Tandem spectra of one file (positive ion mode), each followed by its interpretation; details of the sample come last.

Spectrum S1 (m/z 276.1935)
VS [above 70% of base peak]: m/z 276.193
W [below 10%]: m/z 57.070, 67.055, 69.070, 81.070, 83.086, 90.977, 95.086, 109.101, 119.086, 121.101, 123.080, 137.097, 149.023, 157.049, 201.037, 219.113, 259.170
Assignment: The ion is C15H27NNaO2+. This ion alone may not settle the call. (p = 0.98). Eluted at 340 s.
Fragment ions: 57.070 = C4H9+; 67.055 = C5H7+; 69.070 = C5H9+; 81.070 = C6H9+; 83.086 = C6H11+; 95.086 = C7H11+; 109.101 = C8H13+; 119.086 = C9H11+; 121.101 = C9H13+; 123.080 = C8H11O+; 137.097 = C9H13O+; 276.193 = precursor

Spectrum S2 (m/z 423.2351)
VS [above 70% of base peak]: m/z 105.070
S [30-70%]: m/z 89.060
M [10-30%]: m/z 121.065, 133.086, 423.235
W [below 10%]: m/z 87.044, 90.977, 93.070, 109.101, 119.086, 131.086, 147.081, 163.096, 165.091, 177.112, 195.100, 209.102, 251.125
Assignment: Tentative composition C21H36NaO7+. The call may need more than this one scan. (p = 0.65). Eluted at 341 s.
Fragment ions: 87.044 = C4H7O2+; 89.060 = C4H9O2+; 105.070 = C8H9+; 121.065 = C8H9O+; 133.086 = C6H13O3+; 147.081 = C10H11O+; 423.235 = precursor

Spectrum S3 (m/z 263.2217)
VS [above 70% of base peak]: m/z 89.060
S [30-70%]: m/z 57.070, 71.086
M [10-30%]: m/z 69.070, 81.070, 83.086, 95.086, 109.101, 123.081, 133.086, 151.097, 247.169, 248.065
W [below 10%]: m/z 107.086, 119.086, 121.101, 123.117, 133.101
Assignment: Tentatively 2-[2-(2-octoxyethoxy)ethoxy]ethanol, CCCCCCCCOCCOCCOCCO (C14H30O4, [M+H]+). Likely class: Organooxygen compounds. (p = 0.66). Eluted at 341 s.
Fragment ions: 57.070 = C4H9+; 69.070 = C5H9+; 71.086 = C5H11+; 81.070 = C6H9+; 83.086 = C6H11+; 95.086 = C7H11+; 107.086 = C8H11+; 109.101 = C8H13+; 119.086 = C9H11+; 121.101 = C9H13+; 123.081 = C8H11O+; 123.117 = C9H15+; 133.101 = C10H13+; 151.097 = C6H15O4+
Structure candidates for C14H30O4 [M+H]+, most likely first: 2-[2-(2-octoxyethoxy)ethoxy]ethanol, CCCCCCCCOCCOCCOCCO: 66%; 2-[2-[2-(2-ethylhexoxy)ethoxy]ethoxy]ethanol, CCCCC(CC)COCCOCCOCCO: 4%; none of these: 30%

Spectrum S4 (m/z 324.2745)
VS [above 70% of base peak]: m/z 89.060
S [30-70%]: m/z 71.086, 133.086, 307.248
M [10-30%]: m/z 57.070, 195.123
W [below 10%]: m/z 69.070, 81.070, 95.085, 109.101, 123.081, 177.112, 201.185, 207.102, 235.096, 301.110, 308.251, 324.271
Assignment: Tentatively CCCCCCCCOCCOCCOCCOCCO (C16H34O5, [M+NH4]+). Likely class: Organooxygen compounds. (p = 0.63). Eluted at 343 s.
Fragment ions: 57.070 = C4H9+; 69.070 = C5H9+; 71.086 = C5H11+; 81.070 = C6H9+; 89.060 = C4H9O2+; 95.085 = C7H11+; 109.101 = C8H13+; 123.081 = C8H11O+; 133.086 = C6H13O3+; 177.112 = C8H17O4+; 195.123 = C8H19O5+; 307.248 = C16H35O5+ (loss of NH3)
Structure candidates for C16H34O5 [M+NH4]+, most likely first: CCCCCCCCOCCOCCOCCOCCO: 63%; none of these: 37%

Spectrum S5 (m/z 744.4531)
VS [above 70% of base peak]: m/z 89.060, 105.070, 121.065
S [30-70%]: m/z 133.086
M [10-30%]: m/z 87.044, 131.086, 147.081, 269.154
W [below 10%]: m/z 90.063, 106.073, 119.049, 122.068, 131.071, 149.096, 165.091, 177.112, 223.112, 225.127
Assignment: Ion C38H66NO13+, likely [M+NH4]+ of C38H62O13; structure open. (p = 0.88). Eluted at 343 s.
Fragment ions: 87.044 = C4H7O2+; 89.060 = C4H9O2+; 105.070 = C8H9+; 121.065 = C8H9O+; 131.071 = C6H11O3+; 131.086 = C10H11+; 133.086 = C6H13O3+; 147.081 = C10H11O+; 149.096 = C10H13O+; 165.091 = C10H13O2+; 177.112 = C8H17O4+; 223.112 = C16H15O+; 269.154 = C18H21O2+

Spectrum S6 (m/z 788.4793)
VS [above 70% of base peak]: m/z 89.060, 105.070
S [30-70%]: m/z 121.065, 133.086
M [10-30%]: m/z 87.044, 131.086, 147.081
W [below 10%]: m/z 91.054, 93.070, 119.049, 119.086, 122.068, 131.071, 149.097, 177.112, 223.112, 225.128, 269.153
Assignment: Ion C40H70NO14+, likely [M+NH4]+ of C40H66O14; structure open. (p = 0.80). Eluted at 343 s.
Fragment ions: 87.044 = C4H7O2+; 89.060 = C4H9O2+; 91.054 = C7H7+; 93.070 = C7H9+; 105.070 = C8H9+; 119.049 = C8H7O+; 119.086 = C9H11+; 121.065 = C8H9O+; 131.071 = C6H11O3+; 131.086 = C10H11+; 133.086 = C6H13O3+; 147.081 = C10H11O+; 149.097 = C10H13O+; 177.112 = C8H17O4+; 223.112 = C16H15O+; 225.128 = C16H17O+; 269.153 = C18H21O2+

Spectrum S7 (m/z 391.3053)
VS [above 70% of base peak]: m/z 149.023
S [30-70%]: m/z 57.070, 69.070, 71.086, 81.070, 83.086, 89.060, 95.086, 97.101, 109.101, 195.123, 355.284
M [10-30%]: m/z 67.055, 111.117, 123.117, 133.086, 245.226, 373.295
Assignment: Ion C21H43O6+, likely [M+H]+ of C21H42O6; structure open. Likely class: Fatty Acyls. (p = 0.98). Eluted at 344 s.
Fragment ions: 57.070 = C4H9+; 67.055 = C5H7+; 69.070 = C5H9+; 71.086 = C5H11+; 81.070 = C6H9+; 83.086 = C6H11+; 95.086 = C7H11+; 97.101 = C7H13+; 109.101 = C8H13+; 111.117 = C8H15+; 123.117 = C9H15+; 195.123 = C8H19O5+; 245.226 = C18H29+; 355.284 = C21H39O4+ (loss of 2 H2O); 373.295 = C21H41O5+ (loss of H2O)

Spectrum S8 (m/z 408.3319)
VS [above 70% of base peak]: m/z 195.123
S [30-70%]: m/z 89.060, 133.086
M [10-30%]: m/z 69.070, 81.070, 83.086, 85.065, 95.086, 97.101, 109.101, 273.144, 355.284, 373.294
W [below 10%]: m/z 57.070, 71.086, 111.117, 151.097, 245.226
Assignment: Ion C21H46NO6+, likely [M+NH4]+ of C21H42O6; structure open. (p = 0.87). Eluted at 344 s.
Fragment ions: 57.070 = C4H9+; 69.070 = C5H9+; 71.086 = C5H11+; 81.070 = C6H9+; 83.086 = C6H11+; 85.065 = C5H9O+; 95.086 = C7H11+; 97.101 = C7H13+; 109.101 = C8H13+; 111.117 = C8H15+; 151.097 = C6H15O4+; 195.123 = C8H19O5+; 245.226 = C18H29+; 355.284 = C21H39O4+ (loss of 2 H2O + NH3); 373.294 = C21H41O5+ (loss of H2O + NH3)

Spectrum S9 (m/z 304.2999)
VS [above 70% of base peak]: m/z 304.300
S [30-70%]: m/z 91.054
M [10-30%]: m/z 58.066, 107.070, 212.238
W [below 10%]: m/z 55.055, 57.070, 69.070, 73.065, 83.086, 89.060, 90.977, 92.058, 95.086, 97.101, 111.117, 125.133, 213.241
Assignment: Likely Benzododecinium, CCCCCCCCCCCC[N+](C)(C)Cc1ccccc1 or a close isomer (C21H38N, [M]+). Likely class: Benzene and substituted derivatives. (p = 0.89). Eluted at 345 s.
Fragment ions: 57.070 = C4H9+; 58.066 = C3H8N+; 69.070 = C5H9+; 83.086 = C6H11+; 91.054 = C7H7+; 95.086 = C7H11+; 97.101 = C7H13+; 111.117 = C8H15+; 125.133 = C9H17+; 212.238 = C14H30N+ (loss of C7H8); 304.300 = precursor
Structure candidates for C21H38N [M]+, most likely first: Benzododecinium, CCCCCCCCCCCC[N+](C)(C)Cc1ccccc1: 89%; none of these: 11%

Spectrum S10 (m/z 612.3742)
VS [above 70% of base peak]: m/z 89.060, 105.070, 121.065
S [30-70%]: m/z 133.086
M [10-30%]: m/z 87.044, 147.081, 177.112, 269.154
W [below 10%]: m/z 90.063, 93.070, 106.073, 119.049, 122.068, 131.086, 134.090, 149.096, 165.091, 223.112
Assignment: Ion C32H54NO10+, likely [M+NH4]+ of C32H50O10; structure open. (p = 0.89). Eluted at 345 s.
Fragment ions: 87.044 = C4H7O2+; 89.060 = C4H9O2+; 93.070 = C7H9+; 105.070 = C8H9+; 119.049 = C8H7O+; 121.065 = C8H9O+; 131.086 = C10H11+; 133.086 = C6H13O3+; 147.081 = C10H11O+; 149.096 = C10H13O+; 165.091 = C10H13O2+; 177.112 = C8H17O4+; 223.112 = C16H15O+; 269.154 = C18H21O2+
Structure candidates for C32H50O10 [M+NH4]+, most likely first: CC(c1ccccc1)c1ccc(OCCOCCOCCOCCOCCOCCOCCOCCOCCO)cc1 (in silico): 9%; OCCOCCOCCOCCOCCOCCOCCOCCOCCOc1ccccc1CCc1ccccc1 (in silico): 3%; none of these: 88%

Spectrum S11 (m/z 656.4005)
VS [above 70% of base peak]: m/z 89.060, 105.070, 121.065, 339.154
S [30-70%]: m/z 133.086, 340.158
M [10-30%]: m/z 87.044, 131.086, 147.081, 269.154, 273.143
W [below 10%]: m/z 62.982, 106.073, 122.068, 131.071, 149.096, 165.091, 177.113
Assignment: Ion C34H58NO11+, likely [M+NH4]+ of C34H54O11; structure open. (p = 0.91). Eluted at 346 s.
Fragment ions: 87.044 = C4H7O2+; 89.060 = C4H9O2+; 105.070 = C8H9+; 121.065 = C8H9O+; 131.071 = C6H11O3+; 131.086 = C10H11+; 133.086 = C6H13O3+; 147.081 = C10H11O+; 149.096 = C10H13O+; 165.091 = C10H13O2+; 177.113 = C8H17O4+; 269.154 = C18H21O2+
Structure candidates for C34H54O11 [M+NH4]+, most likely first: CC(c1ccccc1)c1ccc(OCCOCCOCCOCCOCCOCCOCCOCCOCCOCCO)cc1 (in silico): 8%; CC(c1ccccc1)c1ccccc1OCCOCCOCCOCCOCCOCCOCCOCCOCCOCCO (in silico): 3%; none of these: 89%

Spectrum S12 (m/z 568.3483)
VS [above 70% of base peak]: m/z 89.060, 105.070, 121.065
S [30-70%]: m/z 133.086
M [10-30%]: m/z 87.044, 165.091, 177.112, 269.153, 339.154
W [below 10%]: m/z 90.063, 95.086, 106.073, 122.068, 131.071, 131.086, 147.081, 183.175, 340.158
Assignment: Ion C30H50NO9+, likely [M+NH4]+ of C30H46O9; structure open. (p = 0.85). Eluted at 347 s.
Fragment ions: 87.044 = C4H7O2+; 89.060 = C4H9O2+; 95.086 = C7H11+; 105.070 = C8H9+; 121.065 = C8H9O+; 131.071 = C6H11O3+; 131.086 = C10H11+; 133.086 = C6H13O3+; 147.081 = C10H11O+; 165.091 = C10H13O2+; 177.112 = C8H17O4+; 183.175 = C12H23O+; 269.153 = C18H21O2+
Structure candidates for C30H46O9 [M+NH4]+, most likely first: CC(c1ccccc1)c1ccc(OCCOCCOCCOCCOCCOCCOCCOCCO)cc1 (in silico): 10%; none of these: 90%

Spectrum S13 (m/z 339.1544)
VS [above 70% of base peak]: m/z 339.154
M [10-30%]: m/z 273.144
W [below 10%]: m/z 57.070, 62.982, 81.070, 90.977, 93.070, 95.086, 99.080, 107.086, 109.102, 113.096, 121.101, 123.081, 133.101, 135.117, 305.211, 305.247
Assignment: By mass alone: 135.117 C10H15+, 133.101 C10H13+, 123.081 C8H11O+, 121.101 C9H13+, 113.096 C7H13O+, 109.102 C8H13+, 107.086 C8H11+, 99.080 C6H11O+, 95.086 C7H11+, 93.070 C7H9+, 81.070 C6H9+, 57.070 C4H9+. Eluted at 347 s.

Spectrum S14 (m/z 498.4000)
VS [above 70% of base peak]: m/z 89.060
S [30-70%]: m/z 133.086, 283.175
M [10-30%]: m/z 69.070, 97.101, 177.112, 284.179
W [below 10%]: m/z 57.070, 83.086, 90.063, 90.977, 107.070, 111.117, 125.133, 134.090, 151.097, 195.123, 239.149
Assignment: Tentative composition C25H56NO8+. (p = 0.67). Eluted at 348 s.
Fragment ions: 69.070 = C5H9+; 83.086 = C6H11+; 89.060 = C4H9O2+; 97.101 = C7H13+; 111.117 = C8H15+; 133.086 = C6H13O3+; 151.097 = C6H15O4+; 177.112 = C8H17O4+; 195.123 = C8H19O5+; 239.149 = C10H23O6+; 283.175 = C12H27O7+
Structure candidates for C25H52O8 [M+NH4]+, most likely first: OCCCCCCCCCCCCCOCCOCCOCCOCCOCCOCCO (in silico): 9%; CCCCCCCCCCCC(O)COCCOCCOCCOCCOCCOCCO (in silico): 3%; none of these: 88%

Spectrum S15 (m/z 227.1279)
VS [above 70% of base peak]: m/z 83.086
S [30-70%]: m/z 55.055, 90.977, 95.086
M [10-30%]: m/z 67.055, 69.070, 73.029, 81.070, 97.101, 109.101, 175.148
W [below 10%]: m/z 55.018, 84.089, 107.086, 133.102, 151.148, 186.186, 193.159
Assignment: [M+H]+ of C12H18O4; a weak lead is 1,6-Bis(acryloyloxy)hexane, C=CC(=O)OCCCCCCOC(=O)C=C or something close to it. (p = 0.50). Eluted at 348 s.
Fragment ions: 55.018 = C3H3O+; 55.055 = C4H7+; 67.055 = C5H7+; 69.070 = C5H9+; 73.029 = C3H5O2+; 81.070 = C6H9+; 83.086 = C6H11+; 95.086 = C7H11+; 97.101 = C7H13+; 107.086 = C8H11+; 109.101 = C8H13+; 133.102 = C10H13+ (loss of C2H6O4)
Structure candidates for C12H18O4 [M+H]+, most likely first: 1,6-Bis(acryloyloxy)hexane, C=CC(=O)OCCCCCCOC(=O)C=C: 20%; (3-methyl-5-prop-2-enoyloxypentyl) prop-2-enoate, C=CC(=O)OCCC(C)CCOC(=O)C=C: 4%; none of these: 76%

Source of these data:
Instrument: Q Exactive
Study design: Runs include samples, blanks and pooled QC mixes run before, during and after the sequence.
Sample: run type: blank
Dataset: Laboratory UC Berkeley Metabolomics
